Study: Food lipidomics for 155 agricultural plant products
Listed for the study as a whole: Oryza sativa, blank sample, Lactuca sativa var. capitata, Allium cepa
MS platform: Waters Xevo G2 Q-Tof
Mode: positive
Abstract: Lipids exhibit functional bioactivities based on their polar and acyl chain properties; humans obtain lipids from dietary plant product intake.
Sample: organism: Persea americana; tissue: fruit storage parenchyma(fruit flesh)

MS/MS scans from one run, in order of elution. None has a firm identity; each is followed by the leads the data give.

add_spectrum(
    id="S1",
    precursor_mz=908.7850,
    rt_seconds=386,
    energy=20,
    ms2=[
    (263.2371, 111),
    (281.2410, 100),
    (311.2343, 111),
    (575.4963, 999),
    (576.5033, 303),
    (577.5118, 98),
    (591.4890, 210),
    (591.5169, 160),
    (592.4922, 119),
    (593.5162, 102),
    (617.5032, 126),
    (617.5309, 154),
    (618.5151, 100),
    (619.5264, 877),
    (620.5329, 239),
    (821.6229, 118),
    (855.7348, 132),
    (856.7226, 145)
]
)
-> Best ion formula, uncertain: C55H106NO8+. This scan alone may not settle the call.

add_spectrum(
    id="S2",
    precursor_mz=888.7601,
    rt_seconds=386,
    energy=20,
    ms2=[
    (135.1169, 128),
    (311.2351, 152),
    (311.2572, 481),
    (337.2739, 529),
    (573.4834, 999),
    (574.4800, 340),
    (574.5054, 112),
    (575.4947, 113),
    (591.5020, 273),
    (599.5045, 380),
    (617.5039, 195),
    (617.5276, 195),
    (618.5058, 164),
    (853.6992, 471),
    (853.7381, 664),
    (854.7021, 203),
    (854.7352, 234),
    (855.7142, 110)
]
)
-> Best ion formula, uncertain: C55H102NO7+. (p = 0.55).
Fragment ions: 854.7352 C55H98O6+•; 618.5058 C38H68NO5+; 617.5039 C38H67NO5+•; 599.5045 C39H67O4+; 591.5020 C37H67O5+; 575.4947 C36H65NO4+•; 574.5054 C33H68NO6+; 337.2739 C21H37O3+; 311.2572 C19H35O3+; 311.2351 C22H31O+

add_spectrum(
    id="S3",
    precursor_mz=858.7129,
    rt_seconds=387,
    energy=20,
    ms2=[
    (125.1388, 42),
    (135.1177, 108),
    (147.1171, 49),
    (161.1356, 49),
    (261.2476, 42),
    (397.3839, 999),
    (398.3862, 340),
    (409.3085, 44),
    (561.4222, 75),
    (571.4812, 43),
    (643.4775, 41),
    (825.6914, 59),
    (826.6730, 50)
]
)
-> Tentatively Sitoindoside II, CCCCCCCCC=CCCCCCCCC(=O)OCC1OC(OC2CCC3(C)C(=CCC4C3CCC3(C)C(C(C)CCC(CC)C(C)C)CCC43)C2)C(O)C(O)C1O or a related isomer (C53H92O7, [M+NH4]+). (p = 0.51).
Chance of each structure for C53H92O7 [M+NH4]+: 0.51 Sitoindoside II, CCCCCCCCC=CCCCCCCCC(=O)OCC1OC(OC2CCC3(C)C(=CCC4C3CCC3(C)C(C(C)CCC(CC)C(C)C)CCC43)C2)C(O)C(O)C1O; 0.05 CCCCCCCCCCCCCCCCCCC(=O)OCC1OC(OC2CCC3(C)C(=CCC4C3CCC3(C)C(C(C)C=CC(C)C(C)C)CCC43)C2)C(O)C(O)C1O; 0.04 CCCCCCCCCC=CCCCCCCCC(=O)OCC1OC(OC2CCC3(C)C(=CCC4C3CCC3(C)C(C(C)CCC(C)C(C)C)CCC43)C2)C(O)C(O)C1O; 0.40 something else
Fragment ions: 409.3085 C28H41O2+; 397.3839 C29H49+; 147.1171 C11H15+

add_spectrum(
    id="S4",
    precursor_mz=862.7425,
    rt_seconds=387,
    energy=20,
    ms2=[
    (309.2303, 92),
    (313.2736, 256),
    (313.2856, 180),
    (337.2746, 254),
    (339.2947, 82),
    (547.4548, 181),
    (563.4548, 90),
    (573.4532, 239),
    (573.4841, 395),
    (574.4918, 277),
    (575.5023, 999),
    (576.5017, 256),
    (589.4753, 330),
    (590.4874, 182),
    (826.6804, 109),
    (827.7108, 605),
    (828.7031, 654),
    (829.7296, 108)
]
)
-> Best ion formula, uncertain: C53H100NO7+. This scan alone may not settle the call. (p = 0.79).
Fragment ions: 828.7031 C52H94NO6+ loss of CH6O; 827.7108 C53H95O6+ loss of H2O + NH3; 590.4874 C37H66O5+•; 576.5017 C36H66NO4+; 575.5023 C37H67O4+; 574.4918 C37H66O4+•; 573.4841 C37H65O4+; 547.4548 C31H63O7+; 337.2746 C21H37O3+; 313.2736 C19H37O3+

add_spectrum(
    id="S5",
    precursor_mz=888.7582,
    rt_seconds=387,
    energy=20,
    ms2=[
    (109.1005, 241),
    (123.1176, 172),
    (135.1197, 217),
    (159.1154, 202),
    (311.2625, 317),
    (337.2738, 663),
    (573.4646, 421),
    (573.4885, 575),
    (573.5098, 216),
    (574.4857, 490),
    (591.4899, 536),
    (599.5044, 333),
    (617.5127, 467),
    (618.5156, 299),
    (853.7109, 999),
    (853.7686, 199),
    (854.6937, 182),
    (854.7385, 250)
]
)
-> Best ion formula, uncertain: C55H102NO7+. This scan alone may not settle the call.

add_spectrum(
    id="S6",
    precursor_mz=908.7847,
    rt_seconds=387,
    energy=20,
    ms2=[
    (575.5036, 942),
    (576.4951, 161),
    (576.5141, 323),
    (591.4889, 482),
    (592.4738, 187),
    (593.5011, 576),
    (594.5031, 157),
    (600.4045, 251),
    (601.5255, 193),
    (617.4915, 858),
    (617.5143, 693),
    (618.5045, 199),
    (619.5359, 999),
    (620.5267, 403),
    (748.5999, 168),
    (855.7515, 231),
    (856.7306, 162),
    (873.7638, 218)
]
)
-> Best ion formula, uncertain: C55H106NO8+. (p = 0.74).
Fragment ions: 620.5267 C38H70NO5+; 593.5011 C33H69O8+; 592.4738 C36H64O6+•; 591.4889 C36H65NO5+•; 576.5141 C37H68O4+•; 575.5036 C37H67O4+

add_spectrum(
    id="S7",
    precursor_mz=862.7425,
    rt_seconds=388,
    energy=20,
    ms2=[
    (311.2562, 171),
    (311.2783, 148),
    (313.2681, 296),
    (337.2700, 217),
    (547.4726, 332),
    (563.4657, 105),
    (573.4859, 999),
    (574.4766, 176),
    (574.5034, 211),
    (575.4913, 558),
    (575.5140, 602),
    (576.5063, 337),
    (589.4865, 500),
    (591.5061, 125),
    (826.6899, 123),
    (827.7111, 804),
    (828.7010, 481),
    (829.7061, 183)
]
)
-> Best ion formula, uncertain: C53H100NO7+. This scan alone may not settle the call. (p = 0.79).
Fragment ions: 827.7111 C53H95O6+ loss of H2O + NH3; 589.4865 C37H65O5+; 574.5034 C33H68NO6+; 573.4859 C37H65O4+; 563.4657 C35H63O5+; 547.4726 C35H63O4+; 311.2562 C19H35O3+

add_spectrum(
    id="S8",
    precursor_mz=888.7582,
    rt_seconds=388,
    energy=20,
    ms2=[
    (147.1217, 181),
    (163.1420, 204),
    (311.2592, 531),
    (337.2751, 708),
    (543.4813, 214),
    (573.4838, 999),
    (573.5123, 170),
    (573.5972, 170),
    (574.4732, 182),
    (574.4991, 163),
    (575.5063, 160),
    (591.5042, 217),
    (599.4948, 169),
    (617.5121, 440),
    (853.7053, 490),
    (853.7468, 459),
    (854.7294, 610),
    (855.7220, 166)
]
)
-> Best ion formula, uncertain: C55H102NO7+. This scan alone may not settle the call.

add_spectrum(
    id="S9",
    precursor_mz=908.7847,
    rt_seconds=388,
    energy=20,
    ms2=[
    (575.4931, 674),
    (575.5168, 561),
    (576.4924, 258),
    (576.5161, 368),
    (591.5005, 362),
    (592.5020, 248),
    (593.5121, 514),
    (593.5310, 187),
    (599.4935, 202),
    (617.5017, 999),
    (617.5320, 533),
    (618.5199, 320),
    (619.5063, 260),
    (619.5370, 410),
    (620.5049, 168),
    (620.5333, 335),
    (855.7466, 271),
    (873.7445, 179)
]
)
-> Best ion formula, uncertain: C55H106NO8+. This scan alone may not settle the call. (p = 0.72).
Fragment ions: 855.7466 C55H99O6+ loss of 2 H2O + NH3; 620.5049 C38H68O6+•; 618.5199 C39H70O5+•; 617.5320 C36H73O7+; 617.5017 C35H69O8+; 593.5121 C37H69O5+; 591.5005 C37H67O5+; 576.5161 C33H70NO6+; 575.4931 C36H65NO4+•

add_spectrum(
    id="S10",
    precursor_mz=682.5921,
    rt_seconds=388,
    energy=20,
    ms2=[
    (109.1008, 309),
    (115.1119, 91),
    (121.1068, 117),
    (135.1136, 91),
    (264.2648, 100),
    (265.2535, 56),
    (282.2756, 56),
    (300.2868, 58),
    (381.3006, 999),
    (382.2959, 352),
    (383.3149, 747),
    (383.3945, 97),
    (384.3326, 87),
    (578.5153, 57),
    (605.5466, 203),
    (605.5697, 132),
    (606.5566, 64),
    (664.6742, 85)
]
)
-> Best ion formula, uncertain: C41H80NO6+. (p = 0.74).
Fragment ions: 605.5466 C39H73O4+ loss of C2H7NO2; 578.5153 C36H68NO4+ loss of C5H12O2; 383.3149 C23H43O4+; 382.2959 C22H40NO4+; 381.3006 C23H41O4+; 265.2535 C18H33O+; 115.1119 C7H15O+; 109.1008 C8H13+

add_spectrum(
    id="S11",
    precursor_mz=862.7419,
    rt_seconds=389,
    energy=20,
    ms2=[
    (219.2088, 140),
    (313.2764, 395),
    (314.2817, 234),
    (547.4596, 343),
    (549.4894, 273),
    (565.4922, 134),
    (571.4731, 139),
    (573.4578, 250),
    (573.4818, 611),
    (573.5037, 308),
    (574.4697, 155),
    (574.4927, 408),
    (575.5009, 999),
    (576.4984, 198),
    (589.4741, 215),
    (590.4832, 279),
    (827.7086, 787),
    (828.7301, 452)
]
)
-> Best ion formula, uncertain: C53H100NO7+. This scan alone may not settle the call. (p = 0.79).
Fragment ions: 827.7086 C53H95O6+ loss of H2O + NH3; 589.4741 C36H63NO5+•; 576.4984 C36H66NO4+; 575.5009 C37H67O4+; 574.4927 C37H66O4+•; 574.4697 C32H64NO7+; 549.4894 C35H65O4+; 313.2764 C22H35N+•

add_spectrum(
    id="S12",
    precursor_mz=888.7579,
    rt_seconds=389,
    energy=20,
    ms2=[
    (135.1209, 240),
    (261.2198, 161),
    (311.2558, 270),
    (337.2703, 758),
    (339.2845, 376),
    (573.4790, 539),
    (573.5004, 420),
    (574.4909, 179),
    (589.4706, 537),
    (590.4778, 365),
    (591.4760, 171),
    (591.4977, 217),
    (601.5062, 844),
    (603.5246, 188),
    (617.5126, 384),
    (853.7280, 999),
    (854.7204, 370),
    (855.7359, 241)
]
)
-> Best ion formula, uncertain: C55H102NO7+. This scan alone may not settle the call. (p = 0.85).
Fragment ions: 855.7359 C54H97NO6+•; 854.7204 C54H96NO6+ loss of CH6O; 853.7280 C55H97O6+ loss of H2O + NH3; 617.5126 C39H69O5+; 603.5246 C38H69NO4+•; 601.5062 C35H69O7+; 591.4977 C37H67O5+; 590.4778 C36H64NO5+; 589.4706 C36H63NO5+•; 573.4790 C36H63NO4+•; 261.2198 C18H29O+

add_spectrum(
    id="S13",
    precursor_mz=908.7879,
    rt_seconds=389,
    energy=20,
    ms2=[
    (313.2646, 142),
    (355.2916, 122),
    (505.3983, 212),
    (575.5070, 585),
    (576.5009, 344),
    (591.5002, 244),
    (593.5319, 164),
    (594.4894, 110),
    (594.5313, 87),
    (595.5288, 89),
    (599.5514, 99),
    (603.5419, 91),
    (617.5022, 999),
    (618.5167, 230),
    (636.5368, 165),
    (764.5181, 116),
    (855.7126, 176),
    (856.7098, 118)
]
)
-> Best ion formula, uncertain: C55H106NO8+. This scan alone may not settle the call. (p = 0.72).
Fragment ions: 636.5368 C35H74NO8+; 617.5022 C35H69O8+; 595.5288 C37H71O5+; 594.4894 C36H66O6+•; 591.5002 C37H67O5+; 576.5009 C36H66NO4+; 575.5070 C37H67O4+

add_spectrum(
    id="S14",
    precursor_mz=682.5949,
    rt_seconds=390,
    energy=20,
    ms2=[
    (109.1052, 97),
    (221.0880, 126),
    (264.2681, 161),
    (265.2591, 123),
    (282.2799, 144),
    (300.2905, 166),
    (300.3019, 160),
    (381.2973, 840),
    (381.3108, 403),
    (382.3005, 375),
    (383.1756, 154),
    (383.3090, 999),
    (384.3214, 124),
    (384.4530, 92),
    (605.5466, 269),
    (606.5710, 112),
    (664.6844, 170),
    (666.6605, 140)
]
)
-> Composition C41H80NO6+; not identified further.

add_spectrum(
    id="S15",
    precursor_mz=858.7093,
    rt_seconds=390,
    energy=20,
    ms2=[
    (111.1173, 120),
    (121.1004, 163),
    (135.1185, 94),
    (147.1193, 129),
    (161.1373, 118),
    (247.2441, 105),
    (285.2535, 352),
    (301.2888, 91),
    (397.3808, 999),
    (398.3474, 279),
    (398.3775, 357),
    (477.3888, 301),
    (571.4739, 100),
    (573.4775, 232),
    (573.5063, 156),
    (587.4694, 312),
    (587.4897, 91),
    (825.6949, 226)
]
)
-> Composition C53H96NO7+; not identified further. Likely class: Steroids and steroid derivatives. This scan alone may not settle the call. (p = 0.90).
Fragment ions: 587.4897 C34H67O7+; 587.4694 C37H63O5+; 573.5063 C34H69O6+; 573.4775 C36H63NO4+•; 571.4739 C37H63O4+; 398.3775 C28H48N+; 397.3808 C29H49+; 301.2888 C22H37+; 111.1173 C8H15+

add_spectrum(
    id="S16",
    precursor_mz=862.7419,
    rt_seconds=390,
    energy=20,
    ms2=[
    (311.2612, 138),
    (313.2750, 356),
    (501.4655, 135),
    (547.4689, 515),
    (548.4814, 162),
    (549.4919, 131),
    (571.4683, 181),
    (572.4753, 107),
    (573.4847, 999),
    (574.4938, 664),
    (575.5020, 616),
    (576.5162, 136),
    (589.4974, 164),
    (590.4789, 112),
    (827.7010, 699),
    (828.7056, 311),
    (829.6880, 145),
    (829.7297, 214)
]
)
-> Best ion formula, uncertain: C53H100NO7+. This scan alone may not settle the call. (p = 0.78).
Fragment ions: 590.4789 C36H64NO5+; 576.5162 C33H70NO6+; 575.5020 C37H67O4+; 574.4938 C37H66O4+•; 573.4847 C37H65O4+; 548.4814 C35H64O4+•; 547.4689 C35H63O4+; 501.4655 C34H61O2+; 313.2750 C19H37O3+; 311.2612 C22H33N+•

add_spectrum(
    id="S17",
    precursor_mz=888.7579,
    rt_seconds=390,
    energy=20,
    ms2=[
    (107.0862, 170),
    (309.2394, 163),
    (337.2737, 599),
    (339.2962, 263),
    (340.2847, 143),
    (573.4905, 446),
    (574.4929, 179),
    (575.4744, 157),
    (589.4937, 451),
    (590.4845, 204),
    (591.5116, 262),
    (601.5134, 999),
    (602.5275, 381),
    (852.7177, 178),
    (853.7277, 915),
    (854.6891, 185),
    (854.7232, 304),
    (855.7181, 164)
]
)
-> Best ion formula, uncertain: C55H102NO7+. This scan alone may not settle the call. (p = 0.85).
Fragment ions: 854.7232 C54H96NO6+ loss of CH6O; 853.7277 C55H97O6+ loss of H2O + NH3; 852.7177 C55H96O6+•; 602.5275 C39H70O4+•; 573.4905 C37H65O4+; 340.2847 C20H38NO3+; 337.2737 C21H37O3+; 107.0862 C8H11+

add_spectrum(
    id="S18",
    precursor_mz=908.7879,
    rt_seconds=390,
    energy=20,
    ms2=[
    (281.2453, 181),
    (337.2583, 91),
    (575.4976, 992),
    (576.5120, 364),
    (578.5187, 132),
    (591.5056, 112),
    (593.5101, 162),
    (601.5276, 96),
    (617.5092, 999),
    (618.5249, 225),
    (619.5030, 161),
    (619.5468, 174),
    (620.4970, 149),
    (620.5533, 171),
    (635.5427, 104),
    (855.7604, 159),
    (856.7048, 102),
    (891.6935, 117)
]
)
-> Best ion formula, uncertain: C55H106NO8+. Much of the strong signal is not assigned to this ion.

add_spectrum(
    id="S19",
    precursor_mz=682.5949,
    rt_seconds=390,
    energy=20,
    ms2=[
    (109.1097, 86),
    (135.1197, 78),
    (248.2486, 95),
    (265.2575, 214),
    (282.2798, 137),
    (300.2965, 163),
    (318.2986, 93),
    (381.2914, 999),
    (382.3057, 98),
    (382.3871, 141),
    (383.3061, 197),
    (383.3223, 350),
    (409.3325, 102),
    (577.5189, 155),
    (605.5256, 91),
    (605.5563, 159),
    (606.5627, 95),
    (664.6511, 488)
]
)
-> Best ion formula, uncertain: C41H80NO6+. This scan alone may not settle the call. Much of the strong signal is not assigned to this ion.

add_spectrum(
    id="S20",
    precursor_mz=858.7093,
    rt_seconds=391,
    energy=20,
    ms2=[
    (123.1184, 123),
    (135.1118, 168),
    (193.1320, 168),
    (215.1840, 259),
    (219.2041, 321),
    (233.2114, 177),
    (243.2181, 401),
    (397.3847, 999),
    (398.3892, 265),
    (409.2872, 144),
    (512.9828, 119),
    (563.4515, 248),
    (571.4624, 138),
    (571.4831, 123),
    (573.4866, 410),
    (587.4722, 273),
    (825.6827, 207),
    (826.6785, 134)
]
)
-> Best ion formula, uncertain: C53H96NO7+. Likely class: Steroids and steroid derivatives. This scan alone may not settle the call. (p = 0.88).
Fragment ions: 825.6827 C52H91NO6+•; 573.4866 C37H65O4+; 571.4624 C36H61NO4+•; 563.4515 C34H61NO5+•; 409.2872 C31H37+; 397.3847 C29H49+; 233.2114 C13H29O3+

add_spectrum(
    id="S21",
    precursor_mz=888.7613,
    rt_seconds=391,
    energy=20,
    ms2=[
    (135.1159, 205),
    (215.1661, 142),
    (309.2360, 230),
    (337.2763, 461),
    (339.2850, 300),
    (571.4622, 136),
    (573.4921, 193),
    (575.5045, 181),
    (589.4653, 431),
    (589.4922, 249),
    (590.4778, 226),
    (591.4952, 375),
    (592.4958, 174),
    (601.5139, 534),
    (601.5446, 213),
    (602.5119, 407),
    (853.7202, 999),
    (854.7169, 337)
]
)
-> Best ion formula, uncertain: C55H102NO7+.

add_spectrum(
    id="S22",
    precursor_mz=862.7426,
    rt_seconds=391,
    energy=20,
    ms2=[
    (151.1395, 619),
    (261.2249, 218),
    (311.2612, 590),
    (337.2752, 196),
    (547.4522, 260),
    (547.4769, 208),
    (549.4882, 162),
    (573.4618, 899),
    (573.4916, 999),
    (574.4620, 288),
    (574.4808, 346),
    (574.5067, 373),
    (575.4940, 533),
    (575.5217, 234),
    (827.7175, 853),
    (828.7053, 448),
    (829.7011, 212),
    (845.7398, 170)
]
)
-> Best ion formula, uncertain: C53H100NO7+. This scan alone may not settle the call. (p = 0.78).
Fragment ions: 828.7053 C52H94NO6+ loss of CH6O; 827.7175 C53H95O6+ loss of H2O + NH3; 575.5217 C34H71O6+; 575.4940 C36H65NO4+•; 574.5067 C33H68NO6+; 574.4808 C36H64NO4+; 574.4620 C36H62O5+•; 573.4916 C37H65O4+; 549.4882 C35H65O4+; 337.2752 C21H37O3+; 311.2612 C22H33N+•

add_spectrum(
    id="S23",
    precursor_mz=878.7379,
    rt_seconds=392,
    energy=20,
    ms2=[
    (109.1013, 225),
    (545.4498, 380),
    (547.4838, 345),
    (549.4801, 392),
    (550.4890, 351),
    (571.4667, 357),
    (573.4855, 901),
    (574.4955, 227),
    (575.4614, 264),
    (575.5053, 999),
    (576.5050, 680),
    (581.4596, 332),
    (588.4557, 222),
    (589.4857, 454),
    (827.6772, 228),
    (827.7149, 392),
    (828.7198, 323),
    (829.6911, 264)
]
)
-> Best ion formula, uncertain: C53H100NO8+. (p = 0.58).
Fragment ions: 829.6911 C52H93O7+ loss of CH7NO; 589.4857 C37H65O5+; 575.5053 C37H67O4+; 574.4955 C37H66O4+•; 573.4855 C37H65O4+; 109.1013 C8H13+

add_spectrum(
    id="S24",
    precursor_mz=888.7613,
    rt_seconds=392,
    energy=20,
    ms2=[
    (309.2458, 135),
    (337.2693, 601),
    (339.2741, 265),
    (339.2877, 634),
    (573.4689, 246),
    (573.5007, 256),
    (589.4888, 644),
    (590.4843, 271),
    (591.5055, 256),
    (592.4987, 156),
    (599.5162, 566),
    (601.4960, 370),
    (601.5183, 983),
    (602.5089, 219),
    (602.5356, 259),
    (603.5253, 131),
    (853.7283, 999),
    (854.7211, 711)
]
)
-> Best ion formula, uncertain: C55H102NO7+. Likely class: Glycerolipids. (p = 0.86).
Fragment ions: 854.7211 C54H96NO6+ loss of CH6O; 853.7283 C55H97O6+ loss of H2O + NH3; 602.5356 C35H72NO6+; 601.5183 C39H69O4+; 573.4689 C33H65O7+; 339.2877 C21H39O3+; 309.2458 C22H31N+•

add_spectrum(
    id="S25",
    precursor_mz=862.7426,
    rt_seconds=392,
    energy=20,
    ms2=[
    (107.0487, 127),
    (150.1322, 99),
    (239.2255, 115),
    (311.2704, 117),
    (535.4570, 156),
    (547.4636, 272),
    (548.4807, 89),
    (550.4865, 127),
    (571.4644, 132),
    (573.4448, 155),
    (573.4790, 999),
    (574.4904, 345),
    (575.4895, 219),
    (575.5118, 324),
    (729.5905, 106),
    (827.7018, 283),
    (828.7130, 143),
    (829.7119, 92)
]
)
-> Best ion formula, uncertain: C53H100NO7+. This scan alone may not settle the call. (p = 0.79).
Fragment ions: 828.7130 C52H94NO6+ loss of CH6O; 575.4895 C33H67O7+; 573.4790 C36H63NO4+•; 550.4865 C34H64NO4+; 535.4570 C30H63O7+; 107.0487 C7H7O+
